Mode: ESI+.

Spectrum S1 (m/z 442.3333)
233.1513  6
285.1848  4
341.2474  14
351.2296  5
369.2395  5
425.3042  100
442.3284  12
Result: Formula candidates: C28H44NO3+, score 0.50. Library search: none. It comes off at 3.8 min.

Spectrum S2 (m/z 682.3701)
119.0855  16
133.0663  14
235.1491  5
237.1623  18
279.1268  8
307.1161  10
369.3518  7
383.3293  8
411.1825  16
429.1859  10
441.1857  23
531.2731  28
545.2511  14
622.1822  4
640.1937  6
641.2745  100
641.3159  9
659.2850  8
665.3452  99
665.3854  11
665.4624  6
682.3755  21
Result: Precursor loses NH3 to 665.3452. Fragments with one fitting formula: 119.0855 C9H11+. No formula scored well. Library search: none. It comes off at 4.3 min.

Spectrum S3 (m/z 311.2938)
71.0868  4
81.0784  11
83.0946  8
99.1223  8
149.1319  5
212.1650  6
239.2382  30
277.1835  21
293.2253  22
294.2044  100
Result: Tentative composition C20H39O2+. It comes off at 4.0 min.

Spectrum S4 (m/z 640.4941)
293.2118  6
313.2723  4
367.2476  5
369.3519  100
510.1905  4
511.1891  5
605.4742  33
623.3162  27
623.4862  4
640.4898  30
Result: Tentative composition C40H66NO5+. It comes off at 5.2 min.
Annotated peaks: 293.2118: C18H29O3+ | 367.2476: C21H35O5+ | 369.3519: C27H45+ | 640.4898: precursor

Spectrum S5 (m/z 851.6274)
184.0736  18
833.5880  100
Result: Tentative composition C48H88N2O8P+. This ion alone may not settle the call. It comes off at 5.3 min.

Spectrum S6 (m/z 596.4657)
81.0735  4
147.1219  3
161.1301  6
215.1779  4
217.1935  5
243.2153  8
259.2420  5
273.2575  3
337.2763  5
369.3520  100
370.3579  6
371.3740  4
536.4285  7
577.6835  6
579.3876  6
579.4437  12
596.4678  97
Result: Tentative composition C38H62NO4+. Likely class: Steroids and steroid derivatives. A better scan would help confirm this. It comes off at 6.1 min.
Annotated peaks: 259.2420: C19H31+ | 337.2763: C21H37O3+ | 369.3520: C27H45+ | 579.4437: C38H59O4+ loss of NH3 | 596.4678: precursor

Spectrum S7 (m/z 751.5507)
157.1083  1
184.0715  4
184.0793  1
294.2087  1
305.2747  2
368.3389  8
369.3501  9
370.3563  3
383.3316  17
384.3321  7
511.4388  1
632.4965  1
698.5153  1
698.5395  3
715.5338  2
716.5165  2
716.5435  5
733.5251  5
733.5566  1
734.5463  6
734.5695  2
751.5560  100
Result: Precursor loses H2O + NH3 to 716.5165, 2 H2O to 715.5338. No formula scored well. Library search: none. It comes off at 5.5 min.

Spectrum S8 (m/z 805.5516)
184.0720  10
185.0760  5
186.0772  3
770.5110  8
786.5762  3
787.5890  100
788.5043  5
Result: Tentative composition C44H80NNaO8P+. What was isolated is the M+1 isotope of that ion. It comes off at 5.1 min.

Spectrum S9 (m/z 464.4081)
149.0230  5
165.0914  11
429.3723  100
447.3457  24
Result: Ion C29H54NO3+, likely [M+NH4]+ of C29H50O3; structure open. Likely class: Prenol lipids. It comes off at 5.6 min.
Annotated peaks: 165.0914: C10H13O2+ | 429.3723: C29H49O2+ loss of H2O + NH3
Ranked candidates for C29H50O3 [M+NH4]+: 0.30 Tocopherylquinone, CC1=C(C)C(=O)C(CCC(C)(O)CCCC(C)CCCC(C)CCCC(C)C)=C(C)C1=O | 0.17 Cc1c(C)c2c(c(C)c1O)CCC(C)(CCCC(C)CCCC(C)CCCC(C)(C)O)O2 | 0.16 Cc1c(O)c(C)c2c(c1CO)OC(C)(CCCC(C)CCCC(C)CCCC(C)C)CC2 | 0.08 CCCCCCCCCCCCCCCCC(C)(O)CCC1=C(C)C(=O)C(C)=C(C)C1=O | 0.29 something else

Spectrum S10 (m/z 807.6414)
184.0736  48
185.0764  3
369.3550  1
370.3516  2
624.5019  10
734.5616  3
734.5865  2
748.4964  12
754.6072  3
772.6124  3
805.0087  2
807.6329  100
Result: A weak lead: SM 42:5;O2, C47H87N2O6P, [M+H]+. It comes off at 6.6 min.
Annotated peaks: 184.0736: C5H15NO4P+ | 624.5019: C36H69N2O4P+• | 807.6329: precursor

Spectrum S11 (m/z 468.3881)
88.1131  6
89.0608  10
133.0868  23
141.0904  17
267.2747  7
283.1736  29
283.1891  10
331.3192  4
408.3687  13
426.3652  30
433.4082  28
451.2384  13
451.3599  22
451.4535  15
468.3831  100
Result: Precursor loses C2H4O2 to 408.3687. Fragments with one fitting formula: 133.0868 C6H13O3+, 89.0608 C4H9O2+, 88.1131 C5H14N+. No formula scored well. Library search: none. It comes off at 5.1 min.

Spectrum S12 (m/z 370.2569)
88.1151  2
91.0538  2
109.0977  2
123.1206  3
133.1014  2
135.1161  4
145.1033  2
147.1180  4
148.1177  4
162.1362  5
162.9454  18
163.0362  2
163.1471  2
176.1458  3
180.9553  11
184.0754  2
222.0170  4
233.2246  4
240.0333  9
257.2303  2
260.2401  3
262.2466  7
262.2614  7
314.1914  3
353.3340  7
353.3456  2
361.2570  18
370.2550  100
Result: Fragments with one fitting formula: 147.1180 C11H15+, 133.1014 C10H13+, 91.0538 C7H7+. No formula scored well. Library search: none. It comes off at 5.3 min.

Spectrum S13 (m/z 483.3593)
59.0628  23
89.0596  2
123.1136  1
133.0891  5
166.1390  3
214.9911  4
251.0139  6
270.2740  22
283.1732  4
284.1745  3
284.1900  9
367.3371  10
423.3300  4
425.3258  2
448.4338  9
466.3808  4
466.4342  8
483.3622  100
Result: Tentative composition C30H47N2O3+. This ion alone may not settle the call. It comes off at 5.1 min.

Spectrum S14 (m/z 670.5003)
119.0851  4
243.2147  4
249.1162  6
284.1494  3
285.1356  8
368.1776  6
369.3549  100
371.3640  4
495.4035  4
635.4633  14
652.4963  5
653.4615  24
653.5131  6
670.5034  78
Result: Tentative composition C41H68NO6+. A better scan would help confirm this. It comes off at 6.1 min.
Annotated peaks: 285.1356: C14H21O6+ | 369.3549: C27H45+ | 652.4963: C41H66NO5+ loss of H2O | 670.5034: precursor

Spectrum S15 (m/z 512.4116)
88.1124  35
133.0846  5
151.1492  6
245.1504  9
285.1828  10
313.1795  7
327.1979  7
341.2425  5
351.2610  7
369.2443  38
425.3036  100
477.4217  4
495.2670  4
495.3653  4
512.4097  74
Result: Fragments with one fitting formula: 151.1492 C11H19+, 88.1124 C5H14N+. No formula scored well. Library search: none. It comes off at 4.3 min.

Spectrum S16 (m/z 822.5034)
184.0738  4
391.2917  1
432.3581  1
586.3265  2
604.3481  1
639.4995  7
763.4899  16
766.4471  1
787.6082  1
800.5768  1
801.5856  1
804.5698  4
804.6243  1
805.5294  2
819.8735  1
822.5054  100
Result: Tentative composition C48H69N3NaO7+. This ion alone may not settle the call. It comes off at 5.4 min.

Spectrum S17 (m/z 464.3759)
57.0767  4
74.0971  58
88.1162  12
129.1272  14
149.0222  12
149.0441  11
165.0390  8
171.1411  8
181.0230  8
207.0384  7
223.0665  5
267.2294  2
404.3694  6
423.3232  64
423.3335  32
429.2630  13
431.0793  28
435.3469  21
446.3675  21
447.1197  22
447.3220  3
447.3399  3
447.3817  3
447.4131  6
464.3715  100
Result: Tentative composition C28H50NO4+. A better scan would help confirm this. It comes off at 3.9 min.

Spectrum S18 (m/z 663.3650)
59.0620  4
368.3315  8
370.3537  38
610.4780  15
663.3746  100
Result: Tentative composition C35H57N2O6P2+. This ion alone may not settle the call. It comes off at 5.2 min.

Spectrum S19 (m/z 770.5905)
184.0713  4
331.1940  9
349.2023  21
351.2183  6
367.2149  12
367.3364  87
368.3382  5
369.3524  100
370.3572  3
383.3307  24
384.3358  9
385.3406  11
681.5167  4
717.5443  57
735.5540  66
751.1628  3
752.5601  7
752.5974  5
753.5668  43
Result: Precursor loses NH3 to 753.5668, H2O + NH3 to 735.5540. No formula scored well. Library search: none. It comes off at 5.2 min.

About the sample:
Source: Rattus norvegicus
Feeding state: Fed
Genotype: low capacity runner
Method: reversed phase LC-QTOF
Material: plasma
Time: 52 weeks of diet
Treatment: caloric restriction 40%
Project: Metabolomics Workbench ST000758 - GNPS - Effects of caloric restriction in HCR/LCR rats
